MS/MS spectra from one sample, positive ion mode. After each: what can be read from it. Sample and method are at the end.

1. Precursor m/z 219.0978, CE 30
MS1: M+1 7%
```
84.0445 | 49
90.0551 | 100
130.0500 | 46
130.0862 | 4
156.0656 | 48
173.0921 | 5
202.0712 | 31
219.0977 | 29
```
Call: Likely gamma-glutamyl-beta-alanine, NC(CCC(=O)NCCC(=O)O)C(=O)O (C8H14N2O5, [M+H]+). Class: Carboxylic acids and derivatives. RT 8.9 min.
Annotated peaks: 84.0445 = C4H6NO+ | 90.0551 = C3H8NO2+ | 130.0500 = C5H8NO3+ (loss of C3H7NO2) | 130.0862 = C6H12NO2+ (loss of C2H3NO3) | 156.0656 = C7H10NO3+ (loss of CH5NO2) | 173.0921 = C7H13N2O3+ (loss of CH2O2) | 202.0712 = C8H12NO5+ (loss of NH3) | 219.0977 = C8H15N2O5+ precursor
Chance of each structure for C8H14N2O5 [M+H]+: gamma-glutamyl-beta-alanine, NC(CCC(=O)NCCC(=O)O)C(=O)O (78%) | CC(NC(=O)CCC(N)C(=O)O)C(=O)O (4%) | not listed (18%)

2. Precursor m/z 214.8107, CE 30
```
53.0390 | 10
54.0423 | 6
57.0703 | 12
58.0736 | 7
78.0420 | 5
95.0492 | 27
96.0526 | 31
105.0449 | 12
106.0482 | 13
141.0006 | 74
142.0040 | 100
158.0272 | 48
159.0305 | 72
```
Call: Formula: undetermined. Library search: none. The spectrum may be mixed. RT 8.9 min.

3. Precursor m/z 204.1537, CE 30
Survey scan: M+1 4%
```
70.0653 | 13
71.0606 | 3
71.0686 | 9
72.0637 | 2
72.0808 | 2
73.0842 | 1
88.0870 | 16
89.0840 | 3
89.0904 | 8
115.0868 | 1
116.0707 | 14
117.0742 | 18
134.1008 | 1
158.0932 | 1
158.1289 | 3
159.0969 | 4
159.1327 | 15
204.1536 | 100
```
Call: The ion is C8H19N4O2+. What was isolated is the M+1 isotope of that ion. RT 8.9 min.

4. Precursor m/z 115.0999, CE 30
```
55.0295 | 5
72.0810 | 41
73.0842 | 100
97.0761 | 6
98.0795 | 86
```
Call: Fragments with one fitting formula: 72.0810 C4H10N+, 55.0295 C2H3N2+. Formula: undetermined. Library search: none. The spectrum may be mixed. RT 8.8 min.

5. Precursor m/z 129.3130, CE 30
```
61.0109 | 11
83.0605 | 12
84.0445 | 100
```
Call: Formula: undetermined. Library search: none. RT 8.8 min.

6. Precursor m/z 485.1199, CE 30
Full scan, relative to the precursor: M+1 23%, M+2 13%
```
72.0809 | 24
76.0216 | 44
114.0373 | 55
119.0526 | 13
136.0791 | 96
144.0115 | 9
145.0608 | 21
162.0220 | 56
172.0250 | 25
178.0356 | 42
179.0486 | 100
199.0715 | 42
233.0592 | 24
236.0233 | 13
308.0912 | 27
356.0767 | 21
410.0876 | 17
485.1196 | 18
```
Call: Tentatively Sulforaphane-glutathione, C[S+]([O-])CCCCN=C(S)SCC(NC(=O)CCC(N)C(=O)O)C(=O)NCC(=O)O or a related isomer (C16H28N4O7S3, [M+H]+). Class: Carboxylic acids and derivatives. RT 8.8 min.
Annotated peaks: 72.0809 = C4H10N+ | 76.0216 = C2H6NS+ | 114.0373 = C5H8NS+ | 119.0526 = C5H11OS+ | 136.0791 = C5H14NOS+ | 144.0115 = C5H6NO2S+ | 145.0608 = C5H9N2O3+ | 162.0220 = C5H8NO3S+ | 199.0715 = C8H11N2O4+ | 236.0233 = C7H10NO6S+ | 308.0912 = C10H18N3O6S+ | 356.0767 = C11H22N3O4S3+ | 410.0876 = C14H24N3O5S3+ (loss of C2H5NO2) | 485.1196 = C16H29N4O7S3+ precursor
Chance of each structure for C16H28N4O7S3 [M+H]+: Sulforaphane-glutathione, C[S+]([O-])CCCCN=C(S)SCC(NC(=O)CCC(N)C(=O)O)C(=O)NCC(=O)O (68%) | not listed (32%)

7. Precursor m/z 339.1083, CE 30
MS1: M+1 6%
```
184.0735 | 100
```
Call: Likely Demanyl phosphate, CN(C)CCOP(=O)(O)O (C4H12NO4P, [2M+H]+). Class: Organic phosphoric acids and derivatives. Another ion of the same compound would help confirm this. RT 9.0 min.
Annotated peaks: 184.0735 = C5H15NO4P+

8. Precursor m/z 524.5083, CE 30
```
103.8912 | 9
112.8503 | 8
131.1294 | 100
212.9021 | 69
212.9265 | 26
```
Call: Likely inorganic or metal-containing ion. RT 8.8 min.

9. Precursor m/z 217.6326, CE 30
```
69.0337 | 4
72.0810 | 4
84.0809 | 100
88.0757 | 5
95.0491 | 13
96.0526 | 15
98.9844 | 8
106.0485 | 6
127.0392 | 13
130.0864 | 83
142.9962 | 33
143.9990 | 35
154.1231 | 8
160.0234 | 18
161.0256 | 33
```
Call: Formula: undetermined. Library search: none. RT 8.8 min.

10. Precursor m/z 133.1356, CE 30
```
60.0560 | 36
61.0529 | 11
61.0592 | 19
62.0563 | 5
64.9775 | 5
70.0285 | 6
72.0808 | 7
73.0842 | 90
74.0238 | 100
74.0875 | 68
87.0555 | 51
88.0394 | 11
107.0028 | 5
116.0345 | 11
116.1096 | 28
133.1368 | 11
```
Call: Formula: undetermined. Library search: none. The spectrum may be mixed. RT 8.8 min.

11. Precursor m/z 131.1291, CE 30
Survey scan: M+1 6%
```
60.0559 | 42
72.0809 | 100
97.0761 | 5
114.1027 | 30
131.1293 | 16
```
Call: Tentatively Agmatine, N=C(N)NCCCCN (C5H14N4, [M+H]+). Class: Organonitrogen compounds. RT 8.8 min.
Annotated peaks: 72.0809 = C4H10N+ (loss of CH5N3) | 114.1027 = C5H12N3+ (loss of NH3) | 131.1293 = C5H15N4+ precursor
Chance of each structure for C5H14N4 [M+H]+: Agmatine, N=C(N)NCCCCN (58%) | not listed (42%)

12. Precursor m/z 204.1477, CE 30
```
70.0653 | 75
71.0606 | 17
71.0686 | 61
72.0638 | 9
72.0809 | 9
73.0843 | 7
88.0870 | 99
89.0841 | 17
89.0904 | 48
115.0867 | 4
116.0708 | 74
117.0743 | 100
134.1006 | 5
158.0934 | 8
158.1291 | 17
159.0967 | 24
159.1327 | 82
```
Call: Fragments with one fitting formula: 158.1291 C7H16N3O+, 88.0870 C3H10N3+, 72.0809 C4H10N+, 71.0606 C3H7N2+, 70.0653 C4H8N+. Possible markers: 70.0653 (proline immonium). Formula: undetermined. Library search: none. The spectrum may be mixed. RT 9.0 min.

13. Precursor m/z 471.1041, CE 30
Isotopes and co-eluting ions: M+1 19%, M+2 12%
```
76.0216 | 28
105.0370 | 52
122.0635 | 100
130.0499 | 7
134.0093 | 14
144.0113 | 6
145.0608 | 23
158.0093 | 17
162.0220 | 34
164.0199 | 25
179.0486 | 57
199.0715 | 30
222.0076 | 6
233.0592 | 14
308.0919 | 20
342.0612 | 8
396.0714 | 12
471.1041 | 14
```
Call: Tentatively Iberin-glutathione, C[S+]([O-])CCCN=C(S)SCC(NC(=O)CCC(N)C(=O)O)C(=O)NCC(=O)O or a related isomer (C15H26N4O7S3, [M+H]+). Class: Carboxylic acids and derivatives. RT 8.9 min.
Annotated peaks: 76.0216 = C2H6NS+ | 105.0370 = C4H9OS+ | 122.0635 = C4H12NOS+ | 130.0499 = C5H8NO3+ | 144.0113 = C5H6NO2S+ | 145.0608 = C5H9N2O3+ | 162.0220 = C5H8NO3S+ | 199.0715 = C8H11N2O4+ | 222.0076 = C6H8NO6S+ | 233.0592 = C8H13N2O4S+ | 342.0612 = C10H20N3O4S3+ | 396.0714 = C13H22N3O5S3+ (loss of C2H5NO2) | 471.1041 = C15H27N4O7S3+ precursor
Chance of each structure for C15H26N4O7S3 [M+H]+: Iberin-glutathione, C[S+]([O-])CCCN=C(S)SCC(NC(=O)CCC(N)C(=O)O)C(=O)NCC(=O)O (38%) | not listed (62%)

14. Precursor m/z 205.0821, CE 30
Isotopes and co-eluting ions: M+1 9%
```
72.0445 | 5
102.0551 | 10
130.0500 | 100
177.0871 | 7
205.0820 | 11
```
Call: Likely formula C7H12N2O5 ([M+H]+, ion C7H13N2O5+). Class: Carboxylic acids and derivatives. RT 9.0 min.
Annotated peaks: 72.0445 = C3H6NO+ | 102.0551 = C4H8NO2+ | 130.0500 = C5H8NO3+ (loss of C2H5NO2) | 177.0871 = C6H13N2O4+ (loss of CO) | 205.0820 = C7H13N2O5+ precursor
Chance of each structure for C7H12N2O5 [M+H]+: glycyl-glutamate, NCC(=O)NC(CCC(=O)O)C(=O)O (8%) | Glutamylglycine, NC(CCC(=O)NCC(=O)O)C(=O)O (5%) | not listed (87%)

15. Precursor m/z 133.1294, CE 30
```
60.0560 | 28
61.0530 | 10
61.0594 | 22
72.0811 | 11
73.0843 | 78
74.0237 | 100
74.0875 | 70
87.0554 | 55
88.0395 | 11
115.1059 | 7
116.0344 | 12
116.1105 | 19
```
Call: Formula: undetermined. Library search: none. The spectrum may be mixed. RT 8.8 min.

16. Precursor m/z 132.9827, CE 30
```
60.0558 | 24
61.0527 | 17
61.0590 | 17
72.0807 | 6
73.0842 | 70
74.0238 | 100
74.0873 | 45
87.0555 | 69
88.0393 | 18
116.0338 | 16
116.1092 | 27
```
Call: Formula: undetermined. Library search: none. The spectrum may be mixed. RT 8.8 min.

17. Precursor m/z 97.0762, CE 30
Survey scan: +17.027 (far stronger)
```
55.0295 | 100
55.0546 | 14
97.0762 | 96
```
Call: Tentatively Pyrrolidine-1-carbonitrile, N#CN1CCCC1 (C5H8N2, [M+H]+). RT 8.8 min.
Annotated peaks: 55.0295 = C2H3N2+ (loss of C3H6) | 55.0546 = C4H7+ (loss of CH2N2) | 97.0762 = C5H9N2+ precursor
Chance of each structure for C5H8N2 [M+H]+: Pyrrolidine-1-carbonitrile, N#CN1CCCC1 (56%) | 3-methylazetidine-1-carbonitrile, CC1CN(C#N)C1 (12%) | not listed (32%)

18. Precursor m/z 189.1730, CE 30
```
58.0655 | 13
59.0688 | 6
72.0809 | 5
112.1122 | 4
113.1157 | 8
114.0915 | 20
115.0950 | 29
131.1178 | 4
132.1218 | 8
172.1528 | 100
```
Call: Fragments with one fitting formula: 114.0915 C6H12NO+, 58.0655 C3H8N+. Formula: undetermined. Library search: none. The spectrum may be mixed. RT 8.8 min.

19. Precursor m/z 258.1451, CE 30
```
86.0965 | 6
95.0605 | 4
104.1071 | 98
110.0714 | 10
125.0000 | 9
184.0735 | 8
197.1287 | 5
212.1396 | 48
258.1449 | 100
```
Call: Best ion formula, uncertain: C11H20N3O4+. The spectrum may be mixed. RT 9.0 min.
Annotated peaks: 86.0965 = C5H12N+ | 95.0605 = C5H7N2+ | 104.1071 = C5H14NO+ | 110.0714 = C5H8N3+ | 197.1287 = C10H17N2O2+ (loss of CH3NO2) | 212.1396 = C10H18N3O2+ (loss of CH2O2) | 258.1449 = C11H20N3O4+ precursor

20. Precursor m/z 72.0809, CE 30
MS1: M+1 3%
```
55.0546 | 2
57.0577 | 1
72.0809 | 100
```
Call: The ion is C4H10N+. Possibly formed in the source. RT 8.9 min.
Annotated peaks: 55.0546 = C4H7+ (loss of NH3) | 72.0809 = C4H10N+ precursor

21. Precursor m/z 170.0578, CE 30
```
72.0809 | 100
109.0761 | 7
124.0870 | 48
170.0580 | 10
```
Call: Likely Demanyl phosphate, CN(C)CCOP(=O)(O)O (C4H12NO4P, [M+H]+). Class: Organic phosphoric acids and derivatives. RT 9.0 min.
Annotated peaks: 72.0809 = C4H10N+ (loss of H3PO4) | 170.0580 = C4H13NO4P+ precursor
Chance of each structure for C4H12NO4P [M+H]+: Demanyl phosphate, CN(C)CCOP(=O)(O)O (80%) | not listed (20%)

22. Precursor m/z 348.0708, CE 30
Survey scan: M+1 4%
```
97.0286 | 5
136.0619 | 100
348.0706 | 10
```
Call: Likely adenosine 5'-monophosphate, Nc1ncnc2c1ncn2C1OC(COP(=O)(O)O)C(O)C1O or a close isomer (C10H14N5O7P, [M+H]+). RT 8.9 min.
Annotated peaks: 97.0286 = C5H5O2+ | 136.0619 = C5H6N5+ | 348.0706 = C10H15N5O7P+ precursor
Chance of each structure for C10H14N5O7P [M+H]+: adenosine 5'-monophosphate, Nc1ncnc2c1ncn2C1OC(COP(=O)(O)O)C(O)C1O (48%) | 2'-Adenylic acid, Nc1ncnc2c1ncn2C1OC(CO)C(O)C1OP(=O)(O)O (6%) | 7-(5-O-phosphono-ribofuranosyl)-7H-purin-2-amine, N=c1nc2ncn(C3OC(COP(=O)(O)O)C(O)C3O)c2c[nH]1 (4%) | 3'-AMP, Nc1ncnc2c1ncn2C1OC(CO)C(OP(=O)(O)O)C1O (4%) | not listed (38%)

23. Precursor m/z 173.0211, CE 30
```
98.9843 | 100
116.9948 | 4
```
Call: Tentatively Glycerol 3-phosphate, O=P(O)(O)OCC(O)CO (C3H9O6P, [M+H]+). RT 8.9 min.
Annotated peaks: 98.9843 = H4O4P+ (loss of C3H6O2) | 116.9948 = H6O5P+ (loss of C3H4O)
Chance of each structure for C3H9O6P [M+H]+: Glycerol 3-phosphate, O=P(O)(O)OCC(O)CO (52%) | Glycerol 2-phosphate, O=P(O)(O)OC(CO)CO (13%) | not listed (35%)

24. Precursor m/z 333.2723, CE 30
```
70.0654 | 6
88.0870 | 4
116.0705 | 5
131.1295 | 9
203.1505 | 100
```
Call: Fragments with one fitting formula: 131.1295 C5H15N4+, 70.0654 C4H8N+. Formula: undetermined. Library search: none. RT 8.8 min.

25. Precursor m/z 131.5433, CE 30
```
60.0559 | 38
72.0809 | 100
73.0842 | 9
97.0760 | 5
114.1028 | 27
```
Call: Formula: undetermined. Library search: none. The spectrum may be mixed. RT 8.8 min.

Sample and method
Source: Arabidopsis thaliana
Instrument: Thermo Q Exactive HF hybrid Orbitrap
Method: HILIC amide, positive mode
Material: plant tissue
Data set: Arabidopsis Nit1 knockout metabolomics
